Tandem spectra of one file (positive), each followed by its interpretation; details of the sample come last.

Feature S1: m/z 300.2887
(67.055, 10%) (C5H7+)
(69.070, 11%) (C5H9+)
(81.070, 12%) (C6H9+)
(83.086, 11%) (C6H11+)
(93.070, 11%) (C7H9+)
(95.085, 18%) (C7H11+)
(107.085, 15%) (C8H11+ (C10H27NO2 lost))
(109.101, 32%) (C8H13+ (C10H25NO2 lost))
(119.086, 9%) (C9H11+ (C9H27NO2 lost))
(121.101, 16%) (C9H13+ (C9H25NO2 lost))
(123.117, 12%) (C9H15+ (C9H23NO2 lost))
(131.086, 13%)
(133.101, 19%) (C10H13+ (C8H25NO2 lost))
(135.117, 15%) (C10H15+ (C8H23NO2 lost))
(147.117, 17%) (C11H15+ (C7H23NO2 lost))
(159.117, 11%)
(173.133, 18%)
(199.148, 9%)
(252.268, 14%) (C17H34N+ (CH4O2 lost))
(255.210, 32%)
(282.278, 100%) (C18H36NO+ (H2O lost))
(283.282, 25%)
Which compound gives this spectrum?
Likely the lipid SPB 18:1;O2 (C18H37NO2, [M+H]+). (p = 0.82). Observed at 5.0 min.

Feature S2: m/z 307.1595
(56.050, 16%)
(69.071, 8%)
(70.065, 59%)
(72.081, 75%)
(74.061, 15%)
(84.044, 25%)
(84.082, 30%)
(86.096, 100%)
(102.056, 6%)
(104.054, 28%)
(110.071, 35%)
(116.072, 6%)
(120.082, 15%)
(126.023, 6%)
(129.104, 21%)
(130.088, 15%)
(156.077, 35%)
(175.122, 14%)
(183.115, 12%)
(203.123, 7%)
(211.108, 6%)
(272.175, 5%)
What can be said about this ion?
Fragments with one fitting formula: 102.056 C4H8NO2+, 86.096 C5H12N+, 84.082 C5H10N+, 84.044 C4H6NO+, 74.061 C3H8NO+, 72.081 C4H10N+, 70.065 C4H8N+, 69.071 C5H9+, 56.050 C3H6N+. Possible markers: 86.096 (leucine or isoleucine immonium), 84.082 (lysine or pipecolate immonium), 84.044 (glutamate or glutamine fragment). No formula scored well. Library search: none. Observed at 1.5 min.

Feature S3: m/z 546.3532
(60.081, 3%)
(86.096, 17%) (C5H12N+)
(104.107, 50%) (C5H14NO+)
(105.110, 3%)
(119.086, 6%) (C9H11+)
(125.000, 6%) (C2H6O4P+)
(146.984, 2%)
(184.073, 100%) (C5H15NO4P+)
(185.077, 7%)
(528.345, 3%)
(546.357, 5%) (precursor)
What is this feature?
Likely the lipid LPC 20:3 (C28H52NO7P, [M+H]+). (p = 0.72). Observed at 5.2 min.

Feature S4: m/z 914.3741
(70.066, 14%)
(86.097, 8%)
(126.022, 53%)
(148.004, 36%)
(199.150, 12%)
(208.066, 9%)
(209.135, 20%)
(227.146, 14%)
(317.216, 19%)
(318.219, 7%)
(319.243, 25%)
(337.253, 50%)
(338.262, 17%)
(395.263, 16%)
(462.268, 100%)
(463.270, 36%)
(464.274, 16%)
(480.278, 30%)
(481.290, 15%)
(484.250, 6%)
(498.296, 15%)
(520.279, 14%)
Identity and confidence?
Fragments with one fitting formula: 86.097 C5H12N+, 70.066 C4H8N+. No formula scored well. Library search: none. Observed at 3.3 min.

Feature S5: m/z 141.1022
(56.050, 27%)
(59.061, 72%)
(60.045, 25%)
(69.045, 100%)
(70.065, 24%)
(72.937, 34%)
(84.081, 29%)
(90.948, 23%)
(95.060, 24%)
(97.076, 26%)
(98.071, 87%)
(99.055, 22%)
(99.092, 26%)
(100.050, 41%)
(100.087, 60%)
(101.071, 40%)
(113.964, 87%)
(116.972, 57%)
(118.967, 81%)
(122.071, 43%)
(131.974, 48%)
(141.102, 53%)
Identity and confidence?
Best ion formula, uncertain: C7H13N2O+. Observed at 7.7 min.

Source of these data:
Species: Mus musculus
Instrument: Q-Exactive
Preparation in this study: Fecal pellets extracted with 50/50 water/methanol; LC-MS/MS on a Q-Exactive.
Cage: 8
Time: collection 8
Treatment: room air control
Medium: high-fat diet
Dose: 6 weeks
Material: feces
Genotype: LDLR knockout
Extract: 50/50 water/methanol
Setting: On counter
Latitude and longitude as deposited: 32.84 N, 117.26 W
Project: Mouse Fecal Metabolites
